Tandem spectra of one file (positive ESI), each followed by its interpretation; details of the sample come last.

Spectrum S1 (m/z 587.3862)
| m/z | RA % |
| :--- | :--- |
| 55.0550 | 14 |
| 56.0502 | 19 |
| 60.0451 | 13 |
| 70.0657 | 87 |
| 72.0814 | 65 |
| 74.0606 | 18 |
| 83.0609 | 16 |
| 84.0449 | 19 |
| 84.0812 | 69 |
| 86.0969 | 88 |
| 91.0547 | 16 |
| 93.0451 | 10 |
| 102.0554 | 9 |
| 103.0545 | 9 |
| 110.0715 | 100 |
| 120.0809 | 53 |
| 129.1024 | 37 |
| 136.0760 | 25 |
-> Low-mass fragments fit 120.0809 C8H10N+, 110.0715 C5H8N3+, 103.0545 C8H7+, 102.0554 C4H8NO2+, 93.0451 C5H5N2+, 91.0547 C7H7+, 86.0969 C5H12N+, 84.0812 C5H10N+, 84.0449 C4H6NO+, 83.0609 C4H7N2+, 74.0606 C3H8NO+, 72.0814 C4H10N+, 70.0657 C4H8N+, 60.0451 C2H6NO+, 56.0502 C3H6N+, 55.0550 C4H7+. Commonly read as 120.0809 (phenylalanine immonium), 110.0715 (histidine immonium), 91.0547 (benzyl or tropylium), though other structures fit. tR 5.8 min.

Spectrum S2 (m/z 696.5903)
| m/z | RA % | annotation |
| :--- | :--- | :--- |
| 67.0548 | 11 | C5H7+ |
| 69.0705 | 12 | C5H9+ |
| 81.0703 | 23 | C6H9+ |
| 83.0860 | 11 | C6H11+ |
| 93.0702 | 10 | C7H9+ |
| 95.0861 | 28 | C7H11+ |
| 105.0702 | 12 | C8H9+ |
| 107.0856 | 13 | C8H11+ |
| 109.1017 | 21 | C8H13+ |
| 119.0856 | 13 | C9H11+ |
| 121.1012 | 10 | C9H13+ |
| 133.1012 | 12 | C10H13+ |
| 135.1168 | 22 | C10H15+ |
| 147.1169 | 35 | C11H15+ |
| 149.1324 | 11 | C11H17+ |
| 161.1320 | 20 | C12H17+ |
| 175.1480 | 12 | C13H19+ |
| 369.3510 | 100 | C27H45+ |
-> C45H78NO4+; most likely C45H74O4 as [M+NH4]+. No structure assigned. Likely class: Steroids and steroid derivatives. tR 5.2 min.

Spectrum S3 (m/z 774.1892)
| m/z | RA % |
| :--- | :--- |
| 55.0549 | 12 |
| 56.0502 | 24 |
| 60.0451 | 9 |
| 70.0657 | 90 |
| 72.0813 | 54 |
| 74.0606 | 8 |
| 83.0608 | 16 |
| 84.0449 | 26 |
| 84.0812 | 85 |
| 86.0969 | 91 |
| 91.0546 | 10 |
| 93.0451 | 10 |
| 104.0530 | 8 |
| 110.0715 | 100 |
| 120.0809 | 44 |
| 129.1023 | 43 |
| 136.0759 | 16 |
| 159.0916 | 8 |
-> Low-mass fragments fit 159.0916 C10H11N2+, 120.0809 C8H10N+, 110.0715 C5H8N3+, 93.0451 C5H5N2+, 91.0546 C7H7+, 86.0969 C5H12N+, 84.0812 C5H10N+, 84.0449 C4H6NO+, 83.0608 C4H7N2+, 74.0606 C3H8NO+, 72.0813 C4H10N+, 70.0657 C4H8N+, 60.0451 C2H6NO+, 56.0502 C3H6N+, 55.0549 C4H7+. Commonly read as 120.0809 (phenylalanine immonium), 110.0715 (histidine immonium), 84.0812 (lysine or pipecolate immonium), though other structures fit. tR 5.8 min.

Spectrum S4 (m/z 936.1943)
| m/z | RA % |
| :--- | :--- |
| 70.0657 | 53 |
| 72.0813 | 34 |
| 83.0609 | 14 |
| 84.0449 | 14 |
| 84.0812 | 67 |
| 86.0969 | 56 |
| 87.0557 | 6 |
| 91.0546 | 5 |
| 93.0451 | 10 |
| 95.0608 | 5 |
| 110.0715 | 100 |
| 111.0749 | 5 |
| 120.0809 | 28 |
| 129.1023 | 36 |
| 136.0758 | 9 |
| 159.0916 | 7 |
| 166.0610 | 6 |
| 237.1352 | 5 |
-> Low-mass fragments fit 159.0916 C10H11N2+, 120.0809 C8H10N+, 110.0715 C5H8N3+, 95.0608 C5H7N2+, 93.0451 C5H5N2+, 87.0557 C3H7N2O+, 86.0969 C5H12N+, 84.0812 C5H10N+, 84.0449 C4H6NO+, 83.0609 C4H7N2+, 72.0813 C4H10N+, 70.0657 C4H8N+. Commonly read as 120.0809 (phenylalanine immonium), 110.0715 (histidine immonium), 86.0969 (leucine or isoleucine immonium), though other structures fit. tR 5.8 min.

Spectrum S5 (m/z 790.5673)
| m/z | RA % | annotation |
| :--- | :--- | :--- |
| 57.0706 | 31 | C4H9+ |
| 67.0549 | 16 | C5H7+ |
| 69.0704 | 15 | C5H9+ |
| 71.0862 | 20 | C5H11+ |
| 81.0705 | 16 | C6H9+ |
| 85.1017 | 17 | C6H13+ |
| 86.0968 | 68 | C5H12N+ |
| 93.0702 | 12 | C7H9+ |
| 95.0860 | 12 | C7H11+ |
| 120.9661 | 17 |  |
| 125.0001 | 20 |  |
| 146.9817 | 14 | C2H5NaO4P+ |
| 164.0082 | 14 | C2H8NNaO4P+ |
| 184.0735 | 100 |  |
| 185.0767 | 14 |  |
| 605.5506 | 33 |  |
| 649.5169 | 25 |  |
| 731.4966 | 40 | C41H73NaO7P+ |
-> Tentative composition C44H82NNaO7P+. Another ion of the same compound would help confirm this. tR 4.7 min.

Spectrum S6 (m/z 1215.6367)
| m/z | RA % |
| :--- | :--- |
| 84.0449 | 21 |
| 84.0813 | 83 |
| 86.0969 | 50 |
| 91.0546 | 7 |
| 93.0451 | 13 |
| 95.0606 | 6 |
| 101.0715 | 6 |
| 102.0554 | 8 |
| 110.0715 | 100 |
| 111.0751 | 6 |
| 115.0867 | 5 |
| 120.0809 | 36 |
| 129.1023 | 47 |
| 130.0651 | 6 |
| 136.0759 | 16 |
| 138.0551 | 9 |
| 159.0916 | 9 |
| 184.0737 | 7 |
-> Low-mass fragments fit 159.0916 C10H11N2+, 130.0651 C9H8N+, 120.0809 C8H10N+, 115.0867 C5H11N2O+, 110.0715 C5H8N3+, 102.0554 C4H8NO2+, 101.0715 C4H9N2O+, 95.0606 C5H7N2+, 93.0451 C5H5N2+, 91.0546 C7H7+, 86.0969 C5H12N+, 84.0813 C5H10N+, 84.0449 C4H6NO+. Commonly read as 120.0809 (phenylalanine immonium), 110.0715 (histidine immonium), 84.0813 (lysine or pipecolate immonium), though other structures fit. tR 5.8 min.

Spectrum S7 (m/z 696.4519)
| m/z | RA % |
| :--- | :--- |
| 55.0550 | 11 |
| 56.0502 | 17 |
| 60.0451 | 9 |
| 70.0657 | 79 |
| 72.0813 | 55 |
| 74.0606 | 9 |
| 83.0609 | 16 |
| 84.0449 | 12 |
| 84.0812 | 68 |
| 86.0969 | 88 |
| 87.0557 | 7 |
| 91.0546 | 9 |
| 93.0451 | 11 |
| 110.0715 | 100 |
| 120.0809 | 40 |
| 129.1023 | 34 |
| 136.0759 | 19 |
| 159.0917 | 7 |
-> Low-mass fragments fit 159.0917 C10H11N2+, 120.0809 C8H10N+, 110.0715 C5H8N3+, 93.0451 C5H5N2+, 91.0546 C7H7+, 87.0557 C3H7N2O+, 86.0969 C5H12N+, 84.0812 C5H10N+, 84.0449 C4H6NO+, 83.0609 C4H7N2+, 74.0606 C3H8NO+, 72.0813 C4H10N+, 70.0657 C4H8N+, 60.0451 C2H6NO+, 56.0502 C3H6N+, 55.0550 C4H7+. Commonly read as 120.0809 (phenylalanine immonium), 110.0715 (histidine immonium), 86.0969 (leucine or isoleucine immonium), though other structures fit. Formula candidates: C35H62N5O9+ (score 0.11, explains 100%). tR 5.8 min.

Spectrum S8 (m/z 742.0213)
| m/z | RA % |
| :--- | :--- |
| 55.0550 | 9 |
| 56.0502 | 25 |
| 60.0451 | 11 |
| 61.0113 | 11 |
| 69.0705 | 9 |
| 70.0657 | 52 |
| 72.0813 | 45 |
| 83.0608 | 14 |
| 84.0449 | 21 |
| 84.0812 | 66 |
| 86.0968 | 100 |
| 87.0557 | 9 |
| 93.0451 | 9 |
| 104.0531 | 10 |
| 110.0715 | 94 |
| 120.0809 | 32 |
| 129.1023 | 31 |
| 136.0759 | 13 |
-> Low-mass fragments fit 120.0809 C8H10N+, 110.0715 C5H8N3+, 93.0451 C5H5N2+, 87.0557 C3H7N2O+, 86.0968 C5H12N+, 84.0812 C5H10N+, 84.0449 C4H6NO+, 83.0608 C4H7N2+, 72.0813 C4H10N+, 70.0657 C4H8N+, 69.0705 C5H9+, 60.0451 C2H6NO+, 56.0502 C3H6N+, 55.0550 C4H7+. Commonly read as 120.0809 (phenylalanine immonium), 110.0715 (histidine immonium), 86.0968 (leucine or isoleucine immonium), though other structures fit. tR 5.8 min.

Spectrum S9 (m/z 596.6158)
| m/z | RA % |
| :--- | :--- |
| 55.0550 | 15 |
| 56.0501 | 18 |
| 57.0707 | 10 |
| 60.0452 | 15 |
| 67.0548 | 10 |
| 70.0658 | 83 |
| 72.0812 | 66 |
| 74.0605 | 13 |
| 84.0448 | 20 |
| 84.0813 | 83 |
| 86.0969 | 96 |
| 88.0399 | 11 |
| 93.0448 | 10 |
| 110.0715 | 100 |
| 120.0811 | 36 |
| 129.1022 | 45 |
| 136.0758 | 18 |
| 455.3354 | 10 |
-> Low-mass fragments fit 120.0811 C8H10N+, 110.0715 C5H8N3+, 93.0448 C5H5N2+, 88.0399 C3H6NO2+, 86.0969 C5H12N+, 84.0813 C5H10N+, 84.0448 C4H6NO+, 74.0605 C3H8NO+, 72.0812 C4H10N+, 70.0658 C4H8N+, 67.0548 C5H7+, 60.0452 C2H6NO+, 57.0707 C4H9+, 56.0501 C3H6N+, 55.0550 C4H7+. Commonly read as 120.0811 (phenylalanine immonium), 110.0715 (histidine immonium), 84.0813 (lysine or pipecolate immonium), though other structures fit. tR 5.8 min.

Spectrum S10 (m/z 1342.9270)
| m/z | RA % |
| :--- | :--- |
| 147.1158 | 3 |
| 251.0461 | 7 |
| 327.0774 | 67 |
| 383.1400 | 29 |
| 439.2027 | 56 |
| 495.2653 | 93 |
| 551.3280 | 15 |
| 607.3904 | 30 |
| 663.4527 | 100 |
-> Tentative composition C84H130NO8P2+. Likely class: Organic phosphoric acids and derivatives. Another ion of the same compound would help confirm this. tR 4.9 min.

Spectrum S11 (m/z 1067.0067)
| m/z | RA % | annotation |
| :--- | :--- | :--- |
| 79.0548 | 6 | C6H7+ |
| 81.0704 | 7 | C6H9+ |
| 82.0656 | 20 | C5H8N+ |
| 83.0859 | 3 |  |
| 93.0703 | 4 |  |
| 95.0859 | 7 | C7H11+ |
| 96.0813 | 6 | C6H10N+ |
| 97.1015 | 3 |  |
| 109.1012 | 3 |  |
| 121.1011 | 2 |  |
| 264.2688 | 13 | C18H34N+ |
| 280.2994 | 15 | C19H38N+ |
| 292.2992 | 100 | C20H38N+ |
| 310.3092 | 6 |  |
| 756.7464 | 2 |  |
| 1018.9767 | 5 |  |
| 1030.9835 | 16 |  |
| 1048.9957 | 34 |  |
-> C70H132NO5+; most likely C70H131NO5 as [M+H]+. No structure assigned. Likely class: Fatty Acyls. tR 5.2 min.
Candidates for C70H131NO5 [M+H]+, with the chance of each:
- 9% CCCCCCCCC=CCCCCCCCCCC(=O)OCCCCCCCCCCCC=CCC=CCCCCCCCCCCCCCC(=O)NC(CO)C(O)C=CCCCCCCCCCCCCCCC
- 7% CCCCCCCCC=CCCCCCCCCCCCC(=O)OCCCCCCCCCCCC=CCC=CCCCCCCCCCCCC(=O)NC(CO)C(O)C=CCCCCCCCCCCCCCCC
- 6% CCCCCC=CCC=CCCCCCCCC(=O)OCCCCCCCCCCCCCCC=CCCCCCCCCCCCCCCCC(=O)NC(CO)C(O)C=CCCCCCCCCCCCCCCC
- 78% not listed

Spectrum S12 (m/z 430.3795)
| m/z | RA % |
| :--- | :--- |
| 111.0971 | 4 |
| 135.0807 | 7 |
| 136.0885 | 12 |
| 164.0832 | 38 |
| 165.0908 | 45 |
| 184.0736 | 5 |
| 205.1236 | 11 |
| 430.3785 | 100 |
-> Formula candidates: C25H53NO2P+ (score 0.14, explains 84%); C27H48N3O+ (score 0.08, explains 71%). tR 4.5 min.

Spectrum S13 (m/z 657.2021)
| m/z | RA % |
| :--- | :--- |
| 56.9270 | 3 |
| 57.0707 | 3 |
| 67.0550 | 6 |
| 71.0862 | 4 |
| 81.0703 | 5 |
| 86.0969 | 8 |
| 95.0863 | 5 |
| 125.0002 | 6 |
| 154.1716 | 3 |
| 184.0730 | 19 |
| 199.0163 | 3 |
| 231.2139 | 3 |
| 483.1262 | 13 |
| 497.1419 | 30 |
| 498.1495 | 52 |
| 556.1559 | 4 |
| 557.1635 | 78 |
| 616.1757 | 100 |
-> Low-mass fragments fit 86.0969 C5H12N+, 81.0703 C6H9+, 67.0550 C5H7+. tR 5.6 min.

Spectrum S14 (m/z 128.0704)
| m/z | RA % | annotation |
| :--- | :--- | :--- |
| 55.0551 | 13 | C4H7+ |
| 57.0453 | 5 |  |
| 58.0658 | 4 |  |
| 59.0611 | 5 |  |
| 70.0657 | 57 | C4H8N+ |
| 82.0656 | 76 | C5H8N+ |
| 83.0609 | 2 |  |
| 84.0813 | 4 | C5H10N+ |
| 85.0401 | 5 |  |
| 85.0766 | 16 |  |
| 86.0605 | 8 | C4H8NO+ |
| 86.0968 | 3 |  |
| 100.0761 | 15 | C5H10NO+ |
| 110.0601 | 2 |  |
| 111.0562 | 2 |  |
| 111.0920 | 100 |  |
| 123.0919 | 2 |  |
| 128.0707 | 36 | C6H10NO2+ precursor |
-> Composition C6H10NO2+; not identified further. tR 5.1 min.
Candidates, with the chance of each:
- 11% N-Isobutyrylglycine, CC(C)C(=O)NCC(=O)O as [M+H-H2O]+
- 4% N-butyrylglycine, CCCC(=O)NCC(=O)O as [M+H-H2O]+
- 3% Baikiain, O=C(O)C1CC=CCN1 as [M+H]+
- 82% not listed

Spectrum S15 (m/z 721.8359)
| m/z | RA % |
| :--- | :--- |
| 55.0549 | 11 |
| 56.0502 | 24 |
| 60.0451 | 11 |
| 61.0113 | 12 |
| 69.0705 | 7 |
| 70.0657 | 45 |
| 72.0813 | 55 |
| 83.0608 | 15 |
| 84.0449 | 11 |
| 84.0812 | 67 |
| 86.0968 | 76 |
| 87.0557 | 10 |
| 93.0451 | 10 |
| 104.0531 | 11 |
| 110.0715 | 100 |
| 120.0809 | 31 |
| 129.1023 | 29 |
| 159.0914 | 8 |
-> Low-mass fragments fit 159.0914 C10H11N2+, 120.0809 C8H10N+, 110.0715 C5H8N3+, 93.0451 C5H5N2+, 87.0557 C3H7N2O+, 86.0968 C5H12N+, 84.0812 C5H10N+, 84.0449 C4H6NO+, 83.0608 C4H7N2+, 72.0813 C4H10N+, 70.0657 C4H8N+, 69.0705 C5H9+, 60.0451 C2H6NO+, 56.0502 C3H6N+, 55.0549 C4H7+. Commonly read as 120.0809 (phenylalanine immonium), 110.0715 (histidine immonium), 86.0968 (leucine or isoleucine immonium), though other structures fit. tR 5.8 min.

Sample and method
Source: Golden Syrian hamster
Mass spectrometer: Q Exactive Plus
Health: infected with Leishmania donovani
Material: spleen
Method: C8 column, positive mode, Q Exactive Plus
Treatment: no antibiotics
Study: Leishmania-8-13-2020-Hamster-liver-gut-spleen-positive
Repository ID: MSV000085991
